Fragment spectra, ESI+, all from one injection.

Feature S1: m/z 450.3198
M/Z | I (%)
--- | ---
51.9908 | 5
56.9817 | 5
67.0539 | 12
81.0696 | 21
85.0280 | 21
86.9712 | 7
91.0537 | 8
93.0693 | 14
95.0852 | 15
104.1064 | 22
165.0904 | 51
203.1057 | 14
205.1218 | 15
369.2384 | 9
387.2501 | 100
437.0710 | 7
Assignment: Best ion formula, uncertain: C26H44NO5+. Estimated probability 0.81. Elutes at 7.2 min.
Peaks: 387.2501 = C24H35O4+ (C2H9NO lost) | 205.1218 = C13H17O2+ | 203.1057 = C13H15O2+ | 165.0904 = C10H13O2+ | 104.1064 = C5H14NO+ | 95.0852 = C7H11+ | 93.0693 = C7H9+ | 91.0537 = C7H7+ | 85.0280 = C4H5O2+ | 81.0696 = C6H9+ | 67.0539 = C5H7+

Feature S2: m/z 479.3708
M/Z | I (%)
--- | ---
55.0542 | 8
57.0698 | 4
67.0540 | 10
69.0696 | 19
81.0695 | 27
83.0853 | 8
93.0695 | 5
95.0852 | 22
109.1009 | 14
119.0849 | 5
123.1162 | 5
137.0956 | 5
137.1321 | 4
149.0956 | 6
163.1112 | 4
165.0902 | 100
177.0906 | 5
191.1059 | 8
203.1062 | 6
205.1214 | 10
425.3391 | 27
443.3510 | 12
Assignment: Tentatively Cc1c(C)c2c(c(C)c1O)CCC(C)(CCCC(C)CCCC(C)(O)CCC(O)C(C)(C)O)O2 or a related isomer (C29H50O5, [M+H]+). Likely class: Prenol lipids. Estimated probability 0.51. Elutes at 7.4 min.
Chance of each structure for C29H50O5 [M+H]+: 12% Cc1c(C)c2c(c(C)c1O)CCC(C)(CCCC(C)CCCC(C)(O)CCC(O)C(C)(C)O)O2 | 6% CCC(O)C(O)CCC(C)(O)CCCC(C)CCCC1(C)CCc2c(C)c(O)c(C)c(C)c2O1 | 4% Cc1c(C)c2c(c(C)c1O)CCC(C)(CCCC(CO)CCCC(CO)CCCC(C)CO)O2 | 78% not listed
Peaks: 443.3510 = C29H47O3+ (2 H2O lost) | 425.3391 = C29H45O2+ (3 H2O lost) | 205.1214 = C13H17O2+ | 203.1062 = C13H15O2+ | 191.1059 = C12H15O2+ | 177.0906 = C11H13O2+ | 165.0902 = C10H13O2+ | 149.0956 = C10H13O+ | 137.1321 = C10H17+ | 137.0956 = C9H13O+ | 123.1162 = C9H15+ | 119.0849 = C9H11+ | 109.1009 = C8H13+ | 95.0852 = C7H11+ | 93.0695 = C7H9+ | 83.0853 = C6H11+ | 81.0695 = C6H9+ | 69.0696 = C5H9+ | 67.0540 = C5H7+ | 57.0698 = C4H9+ | 55.0542 = C4H7+

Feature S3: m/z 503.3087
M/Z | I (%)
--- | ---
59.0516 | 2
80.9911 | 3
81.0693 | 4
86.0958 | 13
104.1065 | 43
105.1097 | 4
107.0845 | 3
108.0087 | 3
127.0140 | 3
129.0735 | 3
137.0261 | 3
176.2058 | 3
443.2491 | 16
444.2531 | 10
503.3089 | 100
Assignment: Fragments with one fitting formula: 107.0845 C8H11+, 104.1065 C5H14NO+, 86.0958 C5H12N+, 81.0693 C6H9+. No confident formula. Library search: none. Elutes at 7.8 min.

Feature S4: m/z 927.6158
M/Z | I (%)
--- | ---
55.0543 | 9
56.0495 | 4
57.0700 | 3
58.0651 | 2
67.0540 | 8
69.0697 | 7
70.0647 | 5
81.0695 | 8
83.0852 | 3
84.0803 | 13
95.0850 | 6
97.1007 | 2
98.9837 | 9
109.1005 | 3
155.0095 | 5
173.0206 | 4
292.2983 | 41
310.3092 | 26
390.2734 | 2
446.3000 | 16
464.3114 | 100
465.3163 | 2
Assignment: Best ion formula, uncertain: C46H93N2O12P2+. Estimated probability 0.53. Elutes at 7.9 min.
Peaks: 446.3000 = C23H45NO5P+ | 310.3092 = C20H40NO+ | 292.2983 = C20H38N+ | 173.0206 = C3H10O6P+ | 155.0095 = C3H8O5P+ | 98.9837 = H4O4P+ | 95.0850 = C7H11+ | 84.0803 = C5H10N+ | 81.0695 = C6H9+ | 70.0647 = C4H8N+ | 69.0697 = C5H9+ | 67.0540 = C5H7+ | 56.0495 = C3H6N+ | 55.0543 = C4H7+

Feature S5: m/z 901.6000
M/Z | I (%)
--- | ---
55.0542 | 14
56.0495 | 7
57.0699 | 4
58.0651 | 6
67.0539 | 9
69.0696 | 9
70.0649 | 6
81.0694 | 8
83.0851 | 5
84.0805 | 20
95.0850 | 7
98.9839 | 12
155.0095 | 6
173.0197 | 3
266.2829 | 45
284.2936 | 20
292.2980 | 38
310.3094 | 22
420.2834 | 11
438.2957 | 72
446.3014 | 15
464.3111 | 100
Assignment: Fragments with one fitting formula: 95.0850 C7H11+, 84.0805 C5H10N+, 83.0851 C6H11+, 81.0694 C6H9+, 70.0649 C4H8N+, 69.0696 C5H9+, 67.0539 C5H7+, 58.0651 C3H8N+, 56.0495 C3H6N+, 55.0542 C4H7+. No confident formula. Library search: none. Elutes at 7.9 min.

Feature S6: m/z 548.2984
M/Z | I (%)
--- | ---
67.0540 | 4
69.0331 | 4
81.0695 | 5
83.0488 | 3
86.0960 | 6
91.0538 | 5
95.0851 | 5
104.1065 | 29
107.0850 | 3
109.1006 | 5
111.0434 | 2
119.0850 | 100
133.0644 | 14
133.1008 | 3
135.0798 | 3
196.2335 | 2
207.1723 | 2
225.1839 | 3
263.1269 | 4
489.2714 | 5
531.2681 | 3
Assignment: Formula candidates: C33H42NO6+ (score 0.60, explains 93%); C26H47NO9P+ (score 0.19, explains 96%). Assuming C33H42NO6+: assigned ions: 263.1269 C15H19O4+, 133.0644 C9H9O+, 119.0850 C9H11+, 109.1006 C8H13+, 104.1065 C5H14NO+, 95.0851 C7H11+, 91.0538 C7H7+, 86.0960 C5H12N+, 81.0695 C6H9+. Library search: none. Elutes at 8.5 min.

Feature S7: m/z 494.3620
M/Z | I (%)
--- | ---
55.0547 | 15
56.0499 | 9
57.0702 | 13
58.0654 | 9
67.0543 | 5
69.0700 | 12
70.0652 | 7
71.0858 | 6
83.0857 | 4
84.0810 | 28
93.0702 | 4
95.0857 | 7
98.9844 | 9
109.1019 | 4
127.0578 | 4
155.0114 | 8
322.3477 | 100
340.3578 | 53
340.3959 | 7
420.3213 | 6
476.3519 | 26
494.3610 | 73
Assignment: Composition C25H53NO6P+; not identified further. Elutes at 9.0 min.

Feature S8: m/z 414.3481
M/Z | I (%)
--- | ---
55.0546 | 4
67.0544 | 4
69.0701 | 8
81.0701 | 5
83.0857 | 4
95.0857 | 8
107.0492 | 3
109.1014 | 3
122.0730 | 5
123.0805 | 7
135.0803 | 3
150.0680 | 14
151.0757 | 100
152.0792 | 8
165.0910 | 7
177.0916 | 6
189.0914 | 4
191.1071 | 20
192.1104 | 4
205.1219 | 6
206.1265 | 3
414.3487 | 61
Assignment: Fragments with one fitting formula: 165.0910 C10H13O2+, 151.0757 C9H11O2+, 123.0805 C8H11O+, 95.0857 C7H11+, 69.0701 C5H9+. No confident formula. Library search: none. Elutes at 9.1 min.

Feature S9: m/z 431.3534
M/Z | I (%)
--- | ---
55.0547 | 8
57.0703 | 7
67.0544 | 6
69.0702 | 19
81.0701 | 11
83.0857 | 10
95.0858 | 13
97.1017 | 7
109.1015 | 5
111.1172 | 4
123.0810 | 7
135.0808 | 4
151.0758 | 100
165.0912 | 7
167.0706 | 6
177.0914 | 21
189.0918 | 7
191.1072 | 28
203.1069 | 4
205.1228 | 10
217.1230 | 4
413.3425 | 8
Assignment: Fragments with one fitting formula: 165.0912 C10H13O2+, 97.1017 C7H13+, 95.0858 C7H11+, 83.0857 C6H11+, 81.0701 C6H9+, 69.0702 C5H9+, 67.0544 C5H7+, 57.0703 C4H9+, 55.0547 C4H7+. No confident formula. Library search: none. Elutes at 9.1 min.

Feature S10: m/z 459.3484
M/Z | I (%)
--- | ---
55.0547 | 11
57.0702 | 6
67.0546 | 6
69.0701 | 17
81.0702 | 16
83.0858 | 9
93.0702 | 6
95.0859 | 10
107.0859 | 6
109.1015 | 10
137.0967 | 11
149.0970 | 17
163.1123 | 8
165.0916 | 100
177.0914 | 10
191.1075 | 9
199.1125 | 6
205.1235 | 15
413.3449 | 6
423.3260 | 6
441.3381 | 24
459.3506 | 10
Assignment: Best ion formula, uncertain: C29H47O4+. A better scan would help confirm this. Elutes at 9.1 min.

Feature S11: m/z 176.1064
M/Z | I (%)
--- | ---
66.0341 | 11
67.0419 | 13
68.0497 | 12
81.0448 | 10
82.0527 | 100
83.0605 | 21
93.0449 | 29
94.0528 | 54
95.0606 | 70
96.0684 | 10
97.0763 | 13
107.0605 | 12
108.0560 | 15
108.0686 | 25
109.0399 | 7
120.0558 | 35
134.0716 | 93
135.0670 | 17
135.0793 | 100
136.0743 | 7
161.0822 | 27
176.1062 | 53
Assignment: Best ion formula, uncertain: C11H14NO+. The call may need more than this one scan. Elutes at 9.2 min.

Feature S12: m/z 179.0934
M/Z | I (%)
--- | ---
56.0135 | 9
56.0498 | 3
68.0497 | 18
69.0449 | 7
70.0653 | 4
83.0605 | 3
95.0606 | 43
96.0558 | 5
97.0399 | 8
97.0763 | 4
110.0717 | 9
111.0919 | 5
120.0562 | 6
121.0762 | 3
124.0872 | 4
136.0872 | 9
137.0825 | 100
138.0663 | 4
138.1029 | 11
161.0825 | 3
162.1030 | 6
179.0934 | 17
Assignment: C8H11N4O+; most likely C8H10N4O as [M+H]+. No structure assigned. Elutes at 9.2 min.

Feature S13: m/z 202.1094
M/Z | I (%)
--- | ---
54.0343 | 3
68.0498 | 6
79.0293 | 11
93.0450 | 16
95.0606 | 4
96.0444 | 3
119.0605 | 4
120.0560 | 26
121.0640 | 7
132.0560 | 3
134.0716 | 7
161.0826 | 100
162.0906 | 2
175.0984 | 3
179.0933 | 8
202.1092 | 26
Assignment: Composition C10H12N5+; not identified further. Elutes at 9.2 min.

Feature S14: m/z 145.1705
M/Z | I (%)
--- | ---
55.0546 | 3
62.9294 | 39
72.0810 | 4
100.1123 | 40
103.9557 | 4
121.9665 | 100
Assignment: C8H21N2+; most likely C8H20N2 as [M+H]+. No structure assigned. Some main peaks are unassigned, so the spectrum may be mixed. Elutes at 9.6 min.

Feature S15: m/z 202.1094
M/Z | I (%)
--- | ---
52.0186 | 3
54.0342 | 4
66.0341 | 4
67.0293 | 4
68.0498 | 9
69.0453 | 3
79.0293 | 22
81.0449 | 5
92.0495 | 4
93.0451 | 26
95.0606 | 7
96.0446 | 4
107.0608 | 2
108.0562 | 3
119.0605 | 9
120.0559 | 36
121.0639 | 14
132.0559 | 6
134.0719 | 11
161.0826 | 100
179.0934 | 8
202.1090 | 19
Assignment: Composition C10H12N5+; not identified further. Elutes at 9.9 min.

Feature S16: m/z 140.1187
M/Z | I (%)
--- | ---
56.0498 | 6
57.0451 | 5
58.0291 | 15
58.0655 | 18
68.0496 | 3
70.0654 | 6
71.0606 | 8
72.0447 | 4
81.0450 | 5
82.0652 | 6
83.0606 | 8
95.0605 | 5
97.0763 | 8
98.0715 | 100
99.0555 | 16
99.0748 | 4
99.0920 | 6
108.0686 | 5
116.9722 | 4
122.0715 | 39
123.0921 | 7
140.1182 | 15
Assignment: C7H14N3+; most likely C7H13N3 as [M+H]+. No structure assigned. Estimated probability 0.88. Elutes at 10.0 min.
Peaks: 140.1182 = C7H14N3+ precursor | 123.0921 = C7H11N2+ (NH3 lost) | 99.0920 = C5H11N2+ (C2H3N lost) | 98.0715 = C4H8N3+ (C3H6 lost) | 97.0763 = C5H9N2+ (C2H5N lost) | 95.0605 = C5H7N2+ (C2H7N lost) | 83.0606 = C4H7N2+ (C3H7N lost) | 82.0652 = C5H8N+ (C2H6N2 lost) | 81.0450 = C4H5N2+ (C3H9N lost) | 71.0606 = C3H7N2+ (C4H7N lost) | 70.0654 = C4H8N+ (C3H6N2 lost) | 58.0655 = C3H8N+ (C4H6N2 lost) | 57.0451 = C2H5N2+ (C5H9N lost) | 56.0498 = C3H6N+ (C4H8N2 lost)

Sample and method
Source: Mus musculus
Mass spectrometer: Q Exactive
Study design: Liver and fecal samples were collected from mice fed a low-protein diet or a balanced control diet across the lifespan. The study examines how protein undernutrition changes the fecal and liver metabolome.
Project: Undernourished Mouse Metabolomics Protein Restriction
